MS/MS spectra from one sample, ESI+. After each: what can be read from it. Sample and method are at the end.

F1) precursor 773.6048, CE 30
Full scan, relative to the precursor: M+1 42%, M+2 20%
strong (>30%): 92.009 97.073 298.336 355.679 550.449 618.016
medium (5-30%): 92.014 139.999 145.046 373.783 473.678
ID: Ion formula C46H86KO6+; adduct and structure open. This ion alone may not settle the call. Some main peaks are unassigned, so the spectrum may be mixed. Retention time: 23.8 min.

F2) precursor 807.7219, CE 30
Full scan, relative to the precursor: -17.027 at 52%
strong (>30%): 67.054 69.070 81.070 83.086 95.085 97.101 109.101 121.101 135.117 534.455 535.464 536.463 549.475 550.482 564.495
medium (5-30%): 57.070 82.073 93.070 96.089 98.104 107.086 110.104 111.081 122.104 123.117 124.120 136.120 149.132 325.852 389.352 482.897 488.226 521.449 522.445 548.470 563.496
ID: Low-mass fragments fit 149.132 C11H17+, 135.117 C10H15+, 123.117 C9H15+, 121.101 C9H13+, 111.081 C7H11O+, 109.101 C8H13+, 107.086 C8H11+, 97.101 C7H13+, 95.085 C7H11+, 93.070 C7H9+, 83.086 C6H11+, 81.070 C6H9+, 69.070 C5H9+, 67.054 C5H7+, 57.070 C4H9+. Retention time: 23.8 min.

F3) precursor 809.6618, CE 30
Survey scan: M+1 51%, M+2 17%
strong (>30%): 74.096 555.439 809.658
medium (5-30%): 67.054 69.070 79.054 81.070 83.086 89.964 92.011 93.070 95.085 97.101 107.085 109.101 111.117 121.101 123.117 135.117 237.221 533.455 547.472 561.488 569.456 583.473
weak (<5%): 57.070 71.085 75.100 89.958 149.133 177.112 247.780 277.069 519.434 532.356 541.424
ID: Ion formula C50H90NaO6+; adduct and structure open. Estimated probability 0.95. Retention time: 23.8 min.
Peaks: m/z 57.070 C4H9+; m/z 67.054 C5H7+; m/z 69.070 C5H9+; m/z 71.085 C5H11+; m/z 79.054 C6H7+; m/z 81.070 C6H9+; m/z 83.086 C6H11+; m/z 93.070 C7H9+; m/z 95.085 C7H11+; m/z 97.101 C7H13+; m/z 107.085 C8H11+; m/z 109.101 C8H13+; m/z 111.117 C8H15+; m/z 121.101 C9H13+; m/z 123.117 C9H15+; m/z 135.117 C10H15+; m/z 149.133 C11H17+; m/z 237.221 C16H29O+; m/z 533.455 C34H61O4+; m/z 541.424 C35H57O4+; m/z 547.472 C35H63O4+; m/z 561.488 C36H65O4+; m/z 569.456 C37H61O4+; m/z 809.658 C50H90NaO6+ (precursor)

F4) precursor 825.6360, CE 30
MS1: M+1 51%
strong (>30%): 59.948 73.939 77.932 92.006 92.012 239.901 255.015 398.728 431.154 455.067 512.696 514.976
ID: Ion formula C50H90KO6+; adduct and structure open. This ion alone may not settle the call. Some main peaks are unassigned, so the spectrum may be mixed. Retention time: 23.9 min.

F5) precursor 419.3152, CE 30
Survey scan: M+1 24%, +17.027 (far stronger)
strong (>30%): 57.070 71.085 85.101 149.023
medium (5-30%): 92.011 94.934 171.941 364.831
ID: C26H43O4+; most likely C26H42O4 as [M+H]+. No structure assigned. Likely class: Benzene and substituted derivatives. Estimated probability 0.97. Retention time: 23.9 min.
Chance of each structure for C26H42O4 [M+H]+: Diisononyl phthalate, CC(C)CCCCCCOC(=O)c1ccccc1C(=O)OCCCCCCC(C)C 0.30; Bis(3,5,5-trimethylhexyl) phthalate, CC(CCOC(=O)c1ccccc1C(=O)OCCC(C)CC(C)(C)C)CC(C)(C)C 0.05; bis(2,4-dimethylheptyl) benzene-1,2-dicarboxylate, CCCC(C)CC(C)COC(=O)c1ccccc1C(=O)OCC(C)CC(C)CCC 0.03; not listed 0.62
Peaks: m/z 57.070 C4H9+; m/z 71.085 C5H11+; m/z 85.101 C6H13+; m/z 149.023 C8H5O3+

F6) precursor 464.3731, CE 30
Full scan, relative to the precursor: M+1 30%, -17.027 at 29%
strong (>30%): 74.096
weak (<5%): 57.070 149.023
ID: Best ion formula, uncertain: C28H50NO4+. Estimated probability 0.78. Retention time: 23.9 min.
Peaks: m/z 74.096 C4H12N+

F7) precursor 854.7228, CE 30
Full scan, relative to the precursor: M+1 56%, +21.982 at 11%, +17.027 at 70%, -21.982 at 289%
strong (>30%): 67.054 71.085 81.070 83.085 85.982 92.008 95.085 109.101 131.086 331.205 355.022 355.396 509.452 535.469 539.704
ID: Best ion formula, uncertain: C54H96NO6+. Estimated probability 0.77. Retention time: 23.9 min.
Peaks: m/z 67.054 C5H7+; m/z 71.085 C5H11+; m/z 81.070 C6H9+; m/z 83.085 C6H11+; m/z 95.085 C7H11+; m/z 109.101 C8H13+; m/z 131.086 C10H11+; m/z 331.205 C24H27O+; m/z 535.469 C34H63O4+

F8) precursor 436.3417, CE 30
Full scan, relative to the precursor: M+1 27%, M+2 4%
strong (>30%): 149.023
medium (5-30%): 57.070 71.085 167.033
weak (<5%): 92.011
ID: C26H46NO4+; most likely C26H42O4 as [M+NH4]+. No structure assigned. Likely class: Benzene and substituted derivatives. Estimated probability 0.93. Retention time: 24.0 min.
Chance of each structure for C26H42O4 [M+NH4]+: Dinonyl phthalate, CCCCCCCCCOC(=O)c1ccccc1C(=O)OCCCCCCCCC 0.11; Octyl decyl phthalate, CCCCCCCCCCOC(=O)c1ccccc1C(=O)OCCCCCCCC 0.05; 1-O-heptyl 2-O-undecyl benzene-1,2-dicarboxylate, CCCCCCCCCCCOC(=O)c1ccccc1C(=O)OCCCCCCC 0.04; bis(2-ethylheptyl) benzene-1,2-dicarboxylate, CCCCCC(CC)COC(=O)c1ccccc1C(=O)OCC(CC)CCCCC 0.03; not listed 0.77
Peaks: m/z 57.070 C4H9+; m/z 71.085 C5H11+; m/z 149.023 C8H5O3+; m/z 167.033 C8H7O4+

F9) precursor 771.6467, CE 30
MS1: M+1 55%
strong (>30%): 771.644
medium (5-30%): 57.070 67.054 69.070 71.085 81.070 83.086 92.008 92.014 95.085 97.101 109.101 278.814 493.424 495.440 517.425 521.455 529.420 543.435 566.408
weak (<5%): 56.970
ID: Ion formula C47H88NaO6+; adduct and structure open. Likely class: Glycerolipids. This ion alone may not settle the call. Estimated probability 0.92. Retention time: 24.0 min.
Peaks: m/z 57.070 C4H9+; m/z 67.054 C5H7+; m/z 69.070 C5H9+; m/z 71.085 C5H11+; m/z 81.070 C6H9+; m/z 83.086 C6H11+; m/z 95.085 C7H11+; m/z 97.101 C7H13+; m/z 109.101 C8H13+; m/z 493.424 C31H57O4+; m/z 495.440 C31H59O4+; m/z 517.425 C33H57O4+; m/z 521.455 C33H61O4+; m/z 529.420 C32H58NaO4+; m/z 771.644 C47H88NaO6+ (precursor)

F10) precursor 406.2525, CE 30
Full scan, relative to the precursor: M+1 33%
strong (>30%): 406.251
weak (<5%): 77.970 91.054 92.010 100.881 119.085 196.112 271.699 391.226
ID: [M+H]+ of C30H31N; best candidate, uncertain: diAMS, CC(C)(c1ccccc1)c1ccc(Nc2ccc(C(C)(C)c3ccccc3)cc2)cc1. Retention time: 24.0 min.

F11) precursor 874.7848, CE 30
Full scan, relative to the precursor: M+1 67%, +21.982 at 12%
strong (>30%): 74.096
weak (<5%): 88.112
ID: Best ion formula, uncertain: C55H104NO6+. Estimated probability 0.83. Retention time: 24.0 min.

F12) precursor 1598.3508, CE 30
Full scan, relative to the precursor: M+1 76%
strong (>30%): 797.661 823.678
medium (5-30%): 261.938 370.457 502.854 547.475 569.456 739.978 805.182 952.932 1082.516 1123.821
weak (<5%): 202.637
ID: Best ion formula, uncertain: C102H181O12+. This ion alone may not settle the call. Some main peaks are unassigned, so the spectrum may be mixed. Retention time: 24.1 min.

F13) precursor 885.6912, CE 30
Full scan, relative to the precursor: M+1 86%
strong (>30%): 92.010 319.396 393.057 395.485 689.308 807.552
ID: Best ion formula, uncertain: C56H94NaO6+. This ion alone may not settle the call. Some main peaks are unassigned, so the spectrum may be mixed. Retention time: 24.1 min.

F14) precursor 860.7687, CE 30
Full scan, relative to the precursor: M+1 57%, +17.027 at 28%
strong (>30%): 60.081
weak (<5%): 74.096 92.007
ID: Best ion formula, uncertain: C54H102NO6+. Estimated probability 0.81. Retention time: 24.1 min.

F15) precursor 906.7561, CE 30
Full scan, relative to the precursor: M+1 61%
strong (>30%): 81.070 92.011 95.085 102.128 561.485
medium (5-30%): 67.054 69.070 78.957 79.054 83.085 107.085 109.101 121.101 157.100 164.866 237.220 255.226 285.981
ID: Best ion formula, uncertain: C58H100NO6+. This scan alone may not settle the call. Estimated probability 0.85. Retention time: 24.1 min.
Peaks: m/z 67.054 C5H7+; m/z 69.070 C5H9+; m/z 79.054 C6H7+; m/z 81.070 C6H9+; m/z 83.085 C6H11+; m/z 95.085 C7H11+; m/z 102.128 C6H16N+; m/z 107.085 C8H11+; m/z 109.101 C8H13+; m/z 121.101 C9H13+; m/z 157.100 C12H13+; m/z 237.220 C16H29O+; m/z 561.485 C36H65O4+

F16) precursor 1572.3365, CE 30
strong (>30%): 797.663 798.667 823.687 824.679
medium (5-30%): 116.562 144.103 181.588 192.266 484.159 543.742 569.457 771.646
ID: Ion formula C98H180NaO12+; adduct and structure open. This ion alone may not settle the call. Some main peaks are unassigned, so the spectrum may be mixed. Retention time: 24.1 min.

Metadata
Sample origin: Mus musculus
Acquired on: Thermo Q Exactive Orbitrap
Sample: material: differentiated adipocytes (cultured cells); treatment: branched-chain fatty acid mix (iso-FA 16:0, iso-FA 17:0, anteiso-FA 17:0); genotype: wild type; dose: 100 uM; time: 96 h; strain: 3T3-L1
Project: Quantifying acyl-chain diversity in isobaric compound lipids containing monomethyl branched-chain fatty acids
